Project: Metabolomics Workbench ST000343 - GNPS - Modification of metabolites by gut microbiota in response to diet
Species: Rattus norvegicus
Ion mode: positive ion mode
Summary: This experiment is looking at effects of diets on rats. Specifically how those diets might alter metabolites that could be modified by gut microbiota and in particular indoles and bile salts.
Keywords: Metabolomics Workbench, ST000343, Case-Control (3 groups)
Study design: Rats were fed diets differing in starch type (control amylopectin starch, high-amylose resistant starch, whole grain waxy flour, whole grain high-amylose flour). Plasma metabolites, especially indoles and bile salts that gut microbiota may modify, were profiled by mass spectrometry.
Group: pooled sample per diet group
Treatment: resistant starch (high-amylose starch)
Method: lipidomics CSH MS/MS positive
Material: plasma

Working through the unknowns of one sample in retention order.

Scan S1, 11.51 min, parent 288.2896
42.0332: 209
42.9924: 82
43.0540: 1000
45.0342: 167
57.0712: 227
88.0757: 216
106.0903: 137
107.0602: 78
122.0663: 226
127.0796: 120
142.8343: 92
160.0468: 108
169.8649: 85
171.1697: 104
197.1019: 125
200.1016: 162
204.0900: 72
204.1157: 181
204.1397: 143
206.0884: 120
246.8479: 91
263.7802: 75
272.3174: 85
Ion formula C17H38NO2+; adduct and structure open.

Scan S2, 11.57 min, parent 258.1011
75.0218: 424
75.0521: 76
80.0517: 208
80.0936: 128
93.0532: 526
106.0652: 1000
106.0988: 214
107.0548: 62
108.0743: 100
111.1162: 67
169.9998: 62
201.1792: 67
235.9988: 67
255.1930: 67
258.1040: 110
Fragments with one fitting formula: 111.1162 C8H15+, 106.0652 C7H8N+.

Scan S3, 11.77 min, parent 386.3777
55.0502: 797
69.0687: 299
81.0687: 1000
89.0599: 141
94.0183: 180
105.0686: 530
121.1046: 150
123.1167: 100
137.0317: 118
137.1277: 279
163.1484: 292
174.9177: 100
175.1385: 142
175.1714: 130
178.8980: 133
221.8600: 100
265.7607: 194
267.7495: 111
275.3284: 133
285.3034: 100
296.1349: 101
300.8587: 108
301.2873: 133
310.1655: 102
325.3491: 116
Fragments with one fitting formula: 123.1167 C9H15+, 89.0599 C4H9O2+.

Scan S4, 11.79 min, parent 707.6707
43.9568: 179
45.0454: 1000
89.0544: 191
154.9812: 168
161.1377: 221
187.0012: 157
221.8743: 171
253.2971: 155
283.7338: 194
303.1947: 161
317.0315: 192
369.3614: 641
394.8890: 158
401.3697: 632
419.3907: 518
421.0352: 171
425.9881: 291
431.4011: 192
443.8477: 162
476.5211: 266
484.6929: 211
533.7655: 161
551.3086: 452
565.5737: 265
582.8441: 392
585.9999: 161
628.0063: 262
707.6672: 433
Ion formula C49H87O2+; adduct and structure open. Another ion of the same compound would help confirm this. Much of the strong signal is not assigned to this ion.

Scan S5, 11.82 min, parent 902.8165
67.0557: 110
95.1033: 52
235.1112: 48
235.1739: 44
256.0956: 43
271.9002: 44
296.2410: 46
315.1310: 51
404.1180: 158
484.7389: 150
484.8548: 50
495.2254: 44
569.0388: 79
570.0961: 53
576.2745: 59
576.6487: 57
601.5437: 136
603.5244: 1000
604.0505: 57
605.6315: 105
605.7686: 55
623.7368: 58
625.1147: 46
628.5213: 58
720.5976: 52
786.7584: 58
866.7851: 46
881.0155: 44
Ion formula C57H108NO6+; adduct and structure open.

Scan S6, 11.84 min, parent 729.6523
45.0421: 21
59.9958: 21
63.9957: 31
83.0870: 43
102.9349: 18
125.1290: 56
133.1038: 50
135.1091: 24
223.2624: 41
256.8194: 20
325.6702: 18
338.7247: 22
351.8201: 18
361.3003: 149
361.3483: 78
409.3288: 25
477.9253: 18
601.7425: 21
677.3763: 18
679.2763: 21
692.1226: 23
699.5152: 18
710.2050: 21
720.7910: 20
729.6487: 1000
Ion formula C49H86NaO2+; adduct and structure open. Another ion of the same compound would help confirm this.

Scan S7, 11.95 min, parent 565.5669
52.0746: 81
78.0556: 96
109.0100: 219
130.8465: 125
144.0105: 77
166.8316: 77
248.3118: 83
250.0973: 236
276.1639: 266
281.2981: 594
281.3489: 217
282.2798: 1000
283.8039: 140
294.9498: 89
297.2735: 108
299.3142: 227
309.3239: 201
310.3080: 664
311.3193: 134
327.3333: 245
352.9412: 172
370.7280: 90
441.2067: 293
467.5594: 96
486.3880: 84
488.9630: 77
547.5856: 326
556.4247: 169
Tentative composition C36H73N2O2+. Much of the strong signal is not assigned to this ion.

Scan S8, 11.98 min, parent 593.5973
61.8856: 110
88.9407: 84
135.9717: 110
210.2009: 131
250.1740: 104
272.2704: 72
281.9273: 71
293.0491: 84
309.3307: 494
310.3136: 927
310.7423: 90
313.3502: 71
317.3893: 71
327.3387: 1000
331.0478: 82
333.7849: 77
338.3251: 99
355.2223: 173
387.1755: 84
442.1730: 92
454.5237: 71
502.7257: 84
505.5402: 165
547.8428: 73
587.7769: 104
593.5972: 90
C38H77N2O2+; most likely C38H76N2O2 as [M+H]+. No structure assigned. Much of the strong signal is not assigned to this ion.

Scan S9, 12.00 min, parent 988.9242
111.0813: 76
137.1425: 65
261.7213: 64
299.9229: 65
388.3605: 69
440.9601: 74
528.6837: 73
549.4889: 134
549.5343: 125
577.5034: 87
603.5415: 1000
605.5429: 99
632.5775: 79
632.6644: 62
656.4680: 83
661.6494: 85 C44H85O3+
662.6060: 64 C42H80NO4+
687.6100: 313
689.6397: 414 C45H85O4+
690.3549: 143
690.6610: 154
691.6383: 107
726.0602: 157
749.6248: 81
804.4659: 101
865.2737: 61
925.6039: 69
971.8538: 100
Tentative composition C63H122NO6+. Class: Glycerolipids.

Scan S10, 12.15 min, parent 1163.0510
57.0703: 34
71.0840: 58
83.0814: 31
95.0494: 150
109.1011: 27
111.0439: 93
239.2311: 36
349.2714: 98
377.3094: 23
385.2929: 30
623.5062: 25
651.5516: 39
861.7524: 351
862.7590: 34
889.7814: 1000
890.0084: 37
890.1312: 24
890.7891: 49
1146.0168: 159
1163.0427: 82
Fragments with one fitting formula: 111.0439 C6H7O2+, 95.0494 C6H7O+.

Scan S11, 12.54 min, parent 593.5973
63.9222: 57
117.0482: 56
124.0926: 86
162.1170: 86
198.9203: 56
212.0016: 62
221.1414: 82
258.1281: 67
260.9227: 76
265.1642: 191
300.6942: 136
309.3130: 552 C21H41O+
310.3087: 1000 C20H40NO+
326.0641: 56
327.3333: 72
331.9005: 173
331.9437: 67
355.3628: 86
359.7403: 62
364.0671: 56
366.8080: 81
374.7433: 57
391.9482: 56
417.0937: 73
552.4239: 56
559.1680: 92
575.2715: 190
581.4430: 57
C38H77N2O2+; most likely C38H76N2O2 as [M+H]+. No structure assigned.
Ranked candidates for C38H76N2O2 [M+H]+: CCCCCCCCCCCCCCCCCC(=O)NCCNC(=O)CCCCCCCCCCCCCCCCC, p=38% | CC(C)CCCCCCCCCCCCCCC(=O)NCCNC(=O)CCCCCCCCCCCCCCC(C)C, p=10% | something else, p=52%

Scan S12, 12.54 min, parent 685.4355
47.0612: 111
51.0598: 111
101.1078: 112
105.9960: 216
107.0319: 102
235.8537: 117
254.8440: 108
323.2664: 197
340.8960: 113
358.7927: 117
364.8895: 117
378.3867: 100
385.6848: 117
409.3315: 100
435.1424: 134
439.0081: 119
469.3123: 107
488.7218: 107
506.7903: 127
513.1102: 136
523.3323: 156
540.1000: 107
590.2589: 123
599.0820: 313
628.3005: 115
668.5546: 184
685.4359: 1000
Ion formula C42H63NaO4P+; adduct and structure open. Another ion of the same compound would help confirm this. Much of the strong signal is not assigned to this ion.

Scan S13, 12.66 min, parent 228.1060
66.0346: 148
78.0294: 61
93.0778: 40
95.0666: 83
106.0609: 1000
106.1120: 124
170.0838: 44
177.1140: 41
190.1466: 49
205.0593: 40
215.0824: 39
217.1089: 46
Tentative composition C11H18NO2S+. A better scan would help confirm this. Much of the strong signal is not assigned to this ion.

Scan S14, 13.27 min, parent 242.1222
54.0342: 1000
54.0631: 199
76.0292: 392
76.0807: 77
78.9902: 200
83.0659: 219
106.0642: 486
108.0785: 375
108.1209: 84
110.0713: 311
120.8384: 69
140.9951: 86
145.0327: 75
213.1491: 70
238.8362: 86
Fragments with one fitting formula: 54.0342 C3H4N+.

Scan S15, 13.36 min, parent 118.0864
42.0398: 146
44.2549: 56
53.7119: 58
58.0654: 1000 C3H8N+ loss of C2H4O2
58.0982: 171
58.1353: 58
62.3968: 61
68.2030: 60
71.9605: 92
90.1478: 53
98.5595: 64
99.6861: 69
Ion formula C5H12NO2+; adduct and structure open.
